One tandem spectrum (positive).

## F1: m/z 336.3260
81.0706 81 C6H9+
84.0815 35 C5H10N+
95.0865 83 C7H11+
99.0447 26
102.0920 40 C5H12NO+
109.1021 64 C8H13+
121.1020 26 C9H13+
123.1178 100 C9H15+
145.0503 38
202.1087 66
Call: Best ion formula, uncertain: C22H42NO+. Confidence 0.86. Retention time: 533 s.

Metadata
Instrument: Thermo Fusion
Run type: standard
Material: metabolite standards
Title: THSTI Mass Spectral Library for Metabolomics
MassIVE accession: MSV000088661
